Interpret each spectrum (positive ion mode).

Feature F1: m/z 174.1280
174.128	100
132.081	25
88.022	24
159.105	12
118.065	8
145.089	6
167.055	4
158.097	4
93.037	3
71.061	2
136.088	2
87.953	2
Peaks explained: 158.097 C11H12N+, 132.081 C9H10N+, 118.065 C8H8N+. [M+H]+ of C12H15N; best candidate, uncertain: 2,2,4-Trimethyl-1,2-dihydroquinoline, CC1=CC(C)(C)Nc2ccccc21. Confidence 0.67. Elutes at 10 s.
Structure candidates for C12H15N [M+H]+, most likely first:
2,2,4-Trimethyl-1,2-dihydroquinoline, CC1=CC(C)(C)Nc2ccccc21 (67%)
something else (33%)

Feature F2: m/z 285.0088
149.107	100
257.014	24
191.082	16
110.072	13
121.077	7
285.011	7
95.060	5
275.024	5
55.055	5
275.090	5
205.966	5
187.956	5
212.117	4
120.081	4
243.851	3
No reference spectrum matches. No confident formula. Losses from the precursor: CO to 257.014. Elutes at 33 s.

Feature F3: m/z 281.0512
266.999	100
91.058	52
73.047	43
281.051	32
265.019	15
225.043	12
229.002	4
Reads as siloxane background ion. Confidence 0.95. Elutes at 3 s.

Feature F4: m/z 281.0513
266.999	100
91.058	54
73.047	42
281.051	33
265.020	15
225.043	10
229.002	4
Reads as siloxane background ion. Confidence 0.95. Elutes at 23 s.

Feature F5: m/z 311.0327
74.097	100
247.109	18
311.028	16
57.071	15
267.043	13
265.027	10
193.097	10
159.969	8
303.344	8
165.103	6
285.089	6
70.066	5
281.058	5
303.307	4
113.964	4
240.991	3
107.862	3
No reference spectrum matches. No confident formula. Losses from the precursor: CO2 to 267.043, CH2O2 to 265.027. Small ions: 74.097 C4H12N+. Elutes at 36 s.

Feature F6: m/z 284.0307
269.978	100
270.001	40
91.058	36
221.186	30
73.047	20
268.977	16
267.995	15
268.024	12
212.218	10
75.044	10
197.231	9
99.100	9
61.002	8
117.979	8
Reads as inorganic or metal-containing ion. A better scan would help confirm this. Confidence 0.76. Elutes at 20 s.

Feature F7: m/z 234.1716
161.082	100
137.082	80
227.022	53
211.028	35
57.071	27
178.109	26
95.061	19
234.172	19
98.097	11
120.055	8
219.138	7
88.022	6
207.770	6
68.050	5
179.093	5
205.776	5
Peaks explained: 178.109 C8H12N5+, 161.082 C8H9N4+, 137.082 C6H9N4+, 57.071 C4H9+. Likely formula C12H19N5 ([M+H]+, ion C12H20N5+). Confidence 0.75. Elutes at 11 s.

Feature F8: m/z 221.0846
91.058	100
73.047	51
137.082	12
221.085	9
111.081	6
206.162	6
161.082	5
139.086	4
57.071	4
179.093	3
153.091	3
Reads as metal adduct ion. Confidence 0.97. Elutes at 13 s.

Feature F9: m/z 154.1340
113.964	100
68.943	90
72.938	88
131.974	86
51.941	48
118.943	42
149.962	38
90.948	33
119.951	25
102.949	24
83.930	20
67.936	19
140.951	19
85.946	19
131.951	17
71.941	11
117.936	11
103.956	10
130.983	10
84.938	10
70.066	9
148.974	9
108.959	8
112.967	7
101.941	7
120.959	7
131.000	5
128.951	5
The ion is C8H16N3+. A better scan would help confirm this. Some main peaks are unassigned, so the spectrum may be mixed. Elutes at 31 s.

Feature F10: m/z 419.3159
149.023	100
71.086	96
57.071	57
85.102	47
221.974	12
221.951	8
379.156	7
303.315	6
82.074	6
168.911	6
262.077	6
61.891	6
Assigned ions: 149.023 C8H5O3+, 71.086 C5H11+. Likely formula C26H42O4 ([M+H]+, ion C26H43O4+). Confidence 0.96. Elutes at 19 s.
Structure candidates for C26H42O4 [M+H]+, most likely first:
Diisononyl phthalate, CC(C)CCCCCCOC(=O)c1ccccc1C(=O)OCCCCCCC(C)C (30%)
Bis(3,5,5-trimethylhexyl) phthalate, CC(CCOC(=O)c1ccccc1C(=O)OCCC(C)CC(C)(C)C)CC(C)(C)C (5%)
bis(2,4-dimethylheptyl) benzene-1,2-dicarboxylate, CCCC(C)CC(C)COC(=O)c1ccccc1C(=O)OCC(C)CC(C)CCC (3%)
something else (62%)

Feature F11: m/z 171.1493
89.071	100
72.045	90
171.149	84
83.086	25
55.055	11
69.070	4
Peaks explained: 89.071 C3H9N2O+, 72.045 C3H6NO+. Likely formula C9H18N2O ([M+H]+, ion C9H19N2O+). Confidence 0.90. Elutes at 3 s.
Structure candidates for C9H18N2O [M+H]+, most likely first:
3-Cyclohexyl-1,1-dimethylurea, CN(C)C(=O)NC1CCCCC1 (14%)
something else (86%)

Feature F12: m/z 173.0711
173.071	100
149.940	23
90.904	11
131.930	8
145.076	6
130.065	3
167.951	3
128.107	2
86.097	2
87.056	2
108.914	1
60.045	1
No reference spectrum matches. No confident formula. Losses from the precursor: CO to 145.076, HNCO to 130.065. Small ions: 145.076 C9H9N2+, 130.065 C9H8N+. Elutes at 32 s.

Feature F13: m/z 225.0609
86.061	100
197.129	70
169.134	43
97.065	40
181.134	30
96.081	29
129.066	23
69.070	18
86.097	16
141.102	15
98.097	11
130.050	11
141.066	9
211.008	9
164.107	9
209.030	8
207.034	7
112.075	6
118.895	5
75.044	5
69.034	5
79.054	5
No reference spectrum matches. No confident formula. Small ions: 129.066 C5H9N2O2+, 86.061 C4H8NO+, 75.044 C3H7O2+. Elutes at 7 s.

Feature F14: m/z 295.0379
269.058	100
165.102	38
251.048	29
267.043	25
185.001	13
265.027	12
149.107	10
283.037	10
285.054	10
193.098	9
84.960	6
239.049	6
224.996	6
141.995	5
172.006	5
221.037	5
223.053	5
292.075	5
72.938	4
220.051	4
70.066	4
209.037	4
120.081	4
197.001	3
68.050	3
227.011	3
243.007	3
Likely iron adduct ion: FeC11H15N2O4+. A better scan would help confirm this. Confidence 0.76. Elutes at 35 s.

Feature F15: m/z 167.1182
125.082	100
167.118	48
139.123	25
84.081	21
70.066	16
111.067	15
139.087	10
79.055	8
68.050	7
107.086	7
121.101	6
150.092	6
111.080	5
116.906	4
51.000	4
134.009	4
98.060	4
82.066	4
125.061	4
Fragment formulas: 139.123 C8H15N2+, 139.087 C7H11N2O+, 84.081 C5H10N+, 70.066 C4H8N+. The ion is C9H15N2O+. Elutes at 12 s.

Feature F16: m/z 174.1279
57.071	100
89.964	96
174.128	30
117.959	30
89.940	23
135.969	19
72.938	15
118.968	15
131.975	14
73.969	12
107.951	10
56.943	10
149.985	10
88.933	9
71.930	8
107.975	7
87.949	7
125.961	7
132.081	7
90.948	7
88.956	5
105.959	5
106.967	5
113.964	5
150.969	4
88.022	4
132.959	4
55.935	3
Main product ions: 132.081 C9H10N+, 57.071 C4H9+. Tentative composition C12H16N+. Some main peaks are unassigned, so the spectrum may be mixed. Elutes at 31 s.

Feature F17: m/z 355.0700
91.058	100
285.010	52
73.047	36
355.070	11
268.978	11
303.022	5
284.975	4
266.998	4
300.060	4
Reads as siloxane background ion. Confidence 0.95. Elutes at 20 s.

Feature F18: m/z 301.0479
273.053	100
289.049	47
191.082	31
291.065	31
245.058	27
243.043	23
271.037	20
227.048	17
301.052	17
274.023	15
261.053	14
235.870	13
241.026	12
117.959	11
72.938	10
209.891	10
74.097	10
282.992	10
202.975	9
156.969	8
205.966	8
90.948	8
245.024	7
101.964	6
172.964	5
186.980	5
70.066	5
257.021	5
Likely iron adduct ion: FeC10H17N2O5+. Confidence 0.87. Elutes at 35 s.

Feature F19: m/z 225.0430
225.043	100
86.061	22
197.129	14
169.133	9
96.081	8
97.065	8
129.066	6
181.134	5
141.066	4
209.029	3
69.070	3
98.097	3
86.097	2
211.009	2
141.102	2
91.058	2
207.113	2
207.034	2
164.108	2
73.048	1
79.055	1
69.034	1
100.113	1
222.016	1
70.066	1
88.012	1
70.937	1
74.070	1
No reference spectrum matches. No confident formula. Small ions: 97.065 C6H9O+, 86.061 C4H8NO+, 69.070 C5H9+. Elutes at 28 s.

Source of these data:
Source: Bacillus subtilis
Treatment: sulfamethoxazole
Dataset: ChemProp2-Xenobiotic Metabolism
